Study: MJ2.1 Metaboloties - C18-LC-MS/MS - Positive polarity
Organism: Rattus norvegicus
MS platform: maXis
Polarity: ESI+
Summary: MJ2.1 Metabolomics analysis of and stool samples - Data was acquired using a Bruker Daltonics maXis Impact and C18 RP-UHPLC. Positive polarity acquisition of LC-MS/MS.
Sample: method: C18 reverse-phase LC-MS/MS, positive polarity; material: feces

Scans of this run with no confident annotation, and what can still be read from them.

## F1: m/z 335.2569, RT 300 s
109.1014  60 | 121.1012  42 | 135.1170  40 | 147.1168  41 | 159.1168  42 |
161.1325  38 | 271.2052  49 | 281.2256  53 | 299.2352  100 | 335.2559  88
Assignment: Composition C21H35O3+; not identified further. Class: Steroids and steroid derivatives. (p = 1.00).
Peaks:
109.1014: C8H13+
121.1012: C9H13+
135.1170: C10H15+
147.1168: C11H15+
159.1168: C12H15+
161.1325: C12H17+
271.2052: C19H27O+ (C2H8O2 lost)
281.2256: C21H29+ (3 H2O lost)
335.2559: precursor

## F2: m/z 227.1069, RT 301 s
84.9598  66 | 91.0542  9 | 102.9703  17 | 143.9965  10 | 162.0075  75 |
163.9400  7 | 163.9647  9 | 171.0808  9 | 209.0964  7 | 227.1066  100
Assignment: Ion formula probably C15H15O2+. This scan alone may not settle the call. Much of the strong signal is not assigned to this ion.

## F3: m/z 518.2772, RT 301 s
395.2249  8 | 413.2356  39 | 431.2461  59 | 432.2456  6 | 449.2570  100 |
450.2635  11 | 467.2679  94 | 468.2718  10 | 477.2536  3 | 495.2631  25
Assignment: Candidate ion formulas, none certain: C25H44NO8S+ (score 0.44, explains 81%).

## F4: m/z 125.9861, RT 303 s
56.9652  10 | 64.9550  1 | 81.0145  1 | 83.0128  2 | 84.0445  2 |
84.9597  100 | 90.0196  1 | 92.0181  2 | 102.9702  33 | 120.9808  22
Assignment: Reads as calcium adduct ion (CaC3H4NO2+). (p = 0.65)

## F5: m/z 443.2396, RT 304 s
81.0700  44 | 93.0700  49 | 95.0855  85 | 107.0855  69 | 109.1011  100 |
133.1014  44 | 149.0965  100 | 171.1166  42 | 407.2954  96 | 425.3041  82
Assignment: Low-mass fragments fit 171.1166 C13H15+, 149.0965 C10H13O+, 133.1014 C10H13+, 109.1011 C8H13+, 107.0855 C8H11+, 95.0855 C7H11+, 93.0700 C7H9+, 81.0700 C6H9+.

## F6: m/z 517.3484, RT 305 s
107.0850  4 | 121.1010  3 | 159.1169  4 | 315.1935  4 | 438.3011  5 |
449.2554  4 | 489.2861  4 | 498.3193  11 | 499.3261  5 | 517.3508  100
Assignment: Ion formula probably C29H50NaO6+. This ion alone may not settle the call.

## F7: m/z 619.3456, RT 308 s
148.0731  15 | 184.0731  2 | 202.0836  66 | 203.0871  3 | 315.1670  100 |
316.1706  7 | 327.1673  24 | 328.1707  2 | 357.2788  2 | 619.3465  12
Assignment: [M+Na]+ of C33H48N4O6, probably Stercobilinogen, CCC1C(=O)NC(Cc2[nH]c(Cc3[nH]c(CC4NC(=O)C(C)C4CC)c(C)c3CCC(=O)O)c(CCC(=O)O)c2C)C1C. (p = 0.77).
Peaks:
148.0731: C7H11NNaO+
202.0836: C10H13NNaO2+
619.3465: precursor
Possible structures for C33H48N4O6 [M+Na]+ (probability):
Stercobilinogen, CCC1C(=O)NC(Cc2[nH]c(Cc3[nH]c(CC4NC(=O)C(C)C4CC)c(C)c3CCC(=O)O)c(CCC(=O)O)c2C)C1C (77%)
none of these (23%)

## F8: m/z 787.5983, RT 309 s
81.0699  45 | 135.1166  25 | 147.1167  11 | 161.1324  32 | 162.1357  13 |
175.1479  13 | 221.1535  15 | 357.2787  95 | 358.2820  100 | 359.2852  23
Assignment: Composition C48H81O8+; not identified further. The selected precursor is its M+2 isotope peak. (p = 0.92)

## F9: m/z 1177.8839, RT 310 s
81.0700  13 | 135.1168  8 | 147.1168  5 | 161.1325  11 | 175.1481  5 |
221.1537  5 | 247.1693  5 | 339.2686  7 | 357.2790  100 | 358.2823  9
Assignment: Low-mass fragments fit 161.1325 C12H17+, 147.1168 C11H15+, 135.1168 C10H15+, 81.0700 C6H9+.

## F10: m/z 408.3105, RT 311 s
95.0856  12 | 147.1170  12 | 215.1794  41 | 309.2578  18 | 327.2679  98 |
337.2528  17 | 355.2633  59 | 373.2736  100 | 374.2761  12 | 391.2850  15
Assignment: [M+NH4]+ of C24H38O4; best candidate, uncertain: 12-Ketolithocholic acid, CC(CCC(=O)O)C1CCC2C3CCC4CC(O)CCC4(C)C3CC(=O)C12C. Class: Steroids and steroid derivatives. (p = 0.55).
Peaks:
95.0856: C7H11+
147.1170: C11H15+
215.1794: C16H23+
309.2578: C23H33+ (CH9NO4 lost)
327.2679: C23H35O+ (CH7NO3 lost)
337.2528: C24H33O+ (H9NO3 lost)
355.2633: C24H35O2+ (2 H2O + NH3 lost)
373.2736: C24H37O3+ (H2O + NH3 lost)
391.2850: C24H39O4+ (NH3 lost)
Possible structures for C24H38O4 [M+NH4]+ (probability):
12-Ketolithocholic acid, CC(CCC(=O)O)C1CCC2C3CCC4CC(O)CCC4(C)C3CC(=O)C12C (55%)
7beta-Hydroxy-12-oxo-5beta-cholan-24-oic Acid, CC(CCC(=O)O)C1CCC2C3C(O)CC4CCCCC4(C)C3CC(=O)C12C (7%)
3a,7k-chenodeoxy-cholic-acid, CC(CCC(=O)O)C1CCC2C3C(=O)CC4CC(O)CCC4(C)C3CCC12C (6%)
none of these (32%)

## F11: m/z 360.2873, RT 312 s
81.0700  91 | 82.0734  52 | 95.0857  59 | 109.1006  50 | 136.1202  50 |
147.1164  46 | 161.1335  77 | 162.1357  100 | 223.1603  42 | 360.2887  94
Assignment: Ion formula probably C23H38NO2+. This scan alone may not settle the call.

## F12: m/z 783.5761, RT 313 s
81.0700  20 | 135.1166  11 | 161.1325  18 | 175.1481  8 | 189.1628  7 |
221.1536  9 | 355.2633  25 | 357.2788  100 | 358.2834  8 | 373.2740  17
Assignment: Ion formula probably C48H79O8+. (p = 0.58).
Peaks:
81.0700: C6H9+
135.1166: C10H15+
161.1325: C12H17+
175.1481: C13H19+
189.1628: C14H21+
221.1536: C14H21O2+
355.2633: C24H35O2+
357.2788: C24H37O2+
373.2740: C24H37O3+
Possible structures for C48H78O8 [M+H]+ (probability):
CC(CCC(=O)O)C1CCC2C3C(O)CC4CC(OC(=O)CCC(C)C5CCC6C7C(O)CC8CC(O)CCC8(C)C7CC(O)C56C)CCC4(C)C3CCC12C (8%)
CC(CCC(=O)OC1CCC2(C)C(C1)CC(O)C1C2CC(O)C2(C)C(C(C)CCC(=O)O)CCC12)C1CCC2C3CCC4CC(O)CCC4(C)C3CC(O)C12C (3%)
none of these (89%)

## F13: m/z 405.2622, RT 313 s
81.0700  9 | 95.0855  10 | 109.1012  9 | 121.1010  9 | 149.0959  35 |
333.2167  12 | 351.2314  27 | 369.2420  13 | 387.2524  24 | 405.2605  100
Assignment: Neutral losses: H2O to 387.2524, 2 H2O to 369.2420, 3 H2O to 351.2314. Low-mass fragments fit 121.1010 C9H13+, 109.1012 C8H13+, 95.0855 C7H11+, 81.0700 C6H9+. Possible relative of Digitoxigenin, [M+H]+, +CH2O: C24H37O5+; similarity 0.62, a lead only.

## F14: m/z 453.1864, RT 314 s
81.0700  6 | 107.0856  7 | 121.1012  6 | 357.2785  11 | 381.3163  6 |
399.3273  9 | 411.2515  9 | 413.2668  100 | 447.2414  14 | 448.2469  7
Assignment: Low-mass fragments fit 121.1012 C9H13+, 107.0856 C8H11+, 81.0700 C6H9+.

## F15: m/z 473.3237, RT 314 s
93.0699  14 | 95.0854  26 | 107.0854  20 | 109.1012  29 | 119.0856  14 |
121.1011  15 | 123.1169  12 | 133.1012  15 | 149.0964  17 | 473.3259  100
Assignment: Ion C29H45O5+, likely [M+H]+ of C29H44O5; structure open. This scan alone may not settle the call. (p = 0.81).
Peaks:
93.0699: C7H9+
95.0854: C7H11+
107.0854: C8H11+
109.1012: C8H13+
119.0856: C9H11+
121.1011: C9H13+
123.1169: C9H15+
133.1012: C10H13+
149.0964: C10H13O+
473.3259: precursor
